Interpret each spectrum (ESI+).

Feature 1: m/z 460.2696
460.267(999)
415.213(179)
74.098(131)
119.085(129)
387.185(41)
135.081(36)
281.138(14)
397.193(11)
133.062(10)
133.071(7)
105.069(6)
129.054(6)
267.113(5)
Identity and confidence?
Low-mass fragments fit 135.081 C9H11O+, 119.085 C9H11+. No confident formula. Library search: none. Eluted at 0.6 min.

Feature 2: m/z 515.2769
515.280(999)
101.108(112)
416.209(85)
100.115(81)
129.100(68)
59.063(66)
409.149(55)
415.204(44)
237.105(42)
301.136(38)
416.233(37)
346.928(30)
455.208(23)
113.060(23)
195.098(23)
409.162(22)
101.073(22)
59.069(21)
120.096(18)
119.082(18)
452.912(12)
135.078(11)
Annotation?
Low-mass fragments fit 113.060 C6H9O2+, 101.108 C5H13N2+. No confident formula. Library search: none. Eluted at 0.8 min.

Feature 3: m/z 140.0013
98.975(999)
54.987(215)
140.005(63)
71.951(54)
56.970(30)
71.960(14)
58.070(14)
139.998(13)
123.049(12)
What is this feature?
Likely inorganic or metal-containing ion. Eluted at 1.4 min.

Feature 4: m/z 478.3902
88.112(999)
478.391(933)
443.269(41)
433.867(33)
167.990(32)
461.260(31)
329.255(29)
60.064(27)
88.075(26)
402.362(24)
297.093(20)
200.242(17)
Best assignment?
The ion is C29H52NO4+. A better scan would help confirm this. Eluted at 1.7 min.
Peaks:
478.391 C29H52NO4+ precursor
88.112 C5H14N+

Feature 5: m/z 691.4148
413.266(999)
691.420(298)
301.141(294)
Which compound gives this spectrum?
Tentative composition C40H60NaO8+. A better scan would help confirm this. Eluted at 2.4 min.
Peaks:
691.420 C40H60NaO8+ precursor
413.266 C24H38NaO4+
301.141 C16H22NaO4+

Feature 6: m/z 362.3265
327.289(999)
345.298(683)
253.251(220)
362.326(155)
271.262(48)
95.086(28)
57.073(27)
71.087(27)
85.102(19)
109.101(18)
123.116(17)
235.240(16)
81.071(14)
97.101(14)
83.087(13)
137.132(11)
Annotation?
Probably MG 17:0, C20H40O4, as [M+NH4]+. Eluted at 3.1 min.
Peaks:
362.326 C20H44NO4+ precursor
345.298 C20H41O4+ (NH3 lost)
327.289 C20H39O3+ (H2O + NH3 lost)
253.251 C17H33O+

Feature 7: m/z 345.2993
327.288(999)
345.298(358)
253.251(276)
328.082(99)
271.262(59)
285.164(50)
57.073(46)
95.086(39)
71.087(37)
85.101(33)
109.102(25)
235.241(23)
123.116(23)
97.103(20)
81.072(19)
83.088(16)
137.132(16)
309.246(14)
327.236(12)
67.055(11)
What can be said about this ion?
Tentatively the lipid MG 17:0 (C20H40O4, [M+H]+). Eluted at 3.1 min.
Peaks:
345.298 C20H41O4+ precursor
327.288 C20H39O3+ (H2O lost)
271.262 C17H35O2+ (C3H6O2 lost)

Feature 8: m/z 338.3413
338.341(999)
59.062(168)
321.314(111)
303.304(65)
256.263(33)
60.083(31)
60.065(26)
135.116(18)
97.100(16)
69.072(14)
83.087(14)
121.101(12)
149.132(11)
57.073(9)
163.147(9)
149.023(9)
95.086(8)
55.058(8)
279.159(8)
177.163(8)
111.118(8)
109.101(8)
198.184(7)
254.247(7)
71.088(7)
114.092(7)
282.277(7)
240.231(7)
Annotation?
The ion is C22H44NO+. Likely class: Fatty Acyls. Eluted at 3.5 min.
Peaks:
338.341 C22H44NO+ precursor
321.314 C22H41O+ (NH3 lost)
303.304 C22H39+ (H2O + NH3 lost)
256.263 C16H34NO+ (C6H10 lost)
254.247 C16H32NO+ (C6H12 lost)
198.184 C12H24NO+
177.163 C13H21+
163.147 C12H19+
149.132 C11H17+
135.116 C10H15+
121.101 C9H13+
114.092 C6H12NO+
111.118 C8H15+
109.101 C8H13+
97.100 C7H13+
95.086 C7H11+

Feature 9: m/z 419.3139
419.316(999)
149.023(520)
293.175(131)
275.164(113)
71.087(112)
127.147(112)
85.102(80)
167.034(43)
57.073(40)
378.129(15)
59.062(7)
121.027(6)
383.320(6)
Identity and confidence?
Tentatively Diisononyl phthalate, CC(C)CCCCCCOC(=O)c1ccccc1C(=O)OCCCCCCC(C)C or a related isomer (C26H42O4, [M+H]+). Likely class: Benzene and substituted derivatives. Eluted at 4.0 min.
Peaks:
419.316 C26H43O4+ precursor
293.175 C17H25O4+
275.164 C17H23O3+
167.034 C8H7O4+
149.023 C8H5O3+
127.147 C9H19+
85.102 C6H13+
Ranked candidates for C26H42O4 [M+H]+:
Diisononyl phthalate, CC(C)CCCCCCOC(=O)c1ccccc1C(=O)OCCCCCCC(C)C, p=0.60
Bis(3,5,5-trimethylhexyl) phthalate, CC(CCOC(=O)c1ccccc1C(=O)OCCC(C)CC(C)(C)C)CC(C)(C)C, p=0.08
not listed, p=0.32

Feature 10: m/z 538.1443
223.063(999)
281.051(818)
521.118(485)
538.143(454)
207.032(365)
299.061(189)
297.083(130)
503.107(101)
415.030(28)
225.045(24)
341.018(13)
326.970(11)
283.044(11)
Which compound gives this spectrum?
Losses from the precursor: NH3 to 521.118, H2O + NH3 to 503.107. No confident formula. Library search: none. Eluted at 4.3 min.

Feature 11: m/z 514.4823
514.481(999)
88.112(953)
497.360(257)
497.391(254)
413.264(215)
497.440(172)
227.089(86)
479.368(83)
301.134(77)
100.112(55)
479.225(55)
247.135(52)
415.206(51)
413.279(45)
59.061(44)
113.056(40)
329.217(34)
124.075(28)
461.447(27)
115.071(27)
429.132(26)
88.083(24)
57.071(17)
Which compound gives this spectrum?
Low-mass fragments fit 100.112 C6H14N+, 88.112 C5H14N+. No confident formula. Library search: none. Eluted at 5.6 min.

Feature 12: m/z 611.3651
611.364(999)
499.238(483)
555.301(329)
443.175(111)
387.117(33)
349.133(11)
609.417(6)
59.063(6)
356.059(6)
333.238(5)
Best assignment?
Tentative composition C40H52O3P+. Likely class: Benzene and substituted derivatives. Eluted at 5.6 min.
Peaks:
611.364 C40H52O3P+ precursor
555.301 C36H44O3P+ (C4H8 lost)
499.238 C32H36O3P+
443.175 C28H28O3P+
Ranked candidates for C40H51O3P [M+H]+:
CC(C)(C)c1ccc(OP(Oc2ccc(-c3ccccc3)cc2)Oc2ccc(C(C)(C)C)cc2C(C)(C)C)c(C(C)(C)C)c1 (in silico), p=0.10
not listed, p=0.90

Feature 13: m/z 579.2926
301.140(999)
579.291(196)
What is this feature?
Tentative composition C32H44NaO8+. A better scan would help confirm this. Eluted at 7.8 min.
Peaks:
579.291 C32H44NaO8+ precursor
301.140 C16H22NaO4+

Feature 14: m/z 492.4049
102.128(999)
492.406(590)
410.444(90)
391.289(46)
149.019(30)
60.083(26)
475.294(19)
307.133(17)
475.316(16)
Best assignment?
Tentative composition C30H54NO4+. A better scan would help confirm this. Eluted at 8.0 min.
Peaks:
492.406 C30H54NO4+ precursor
102.128 C6H16N+
Ranked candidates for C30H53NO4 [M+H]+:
CCCCCCNC(=O)CCC(C)C1CCC2C3C(O)CC4CC(O)CCC4(C)C3CC(O)C12C, p=0.30
CCCCCCNC(=O)CCC(C)C1CCC2C3C(O)C(O)C4CC(O)CCC4(C)C3CCC12C (in silico), p=0.03
not listed, p=0.67

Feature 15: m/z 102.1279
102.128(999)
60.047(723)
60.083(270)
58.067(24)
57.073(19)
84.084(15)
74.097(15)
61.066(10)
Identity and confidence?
Tentative composition C6H16N+. Eluted at 8.2 min.

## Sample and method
Sample metadata: material: lipid standards; method: positive mode; run type: standard
Project: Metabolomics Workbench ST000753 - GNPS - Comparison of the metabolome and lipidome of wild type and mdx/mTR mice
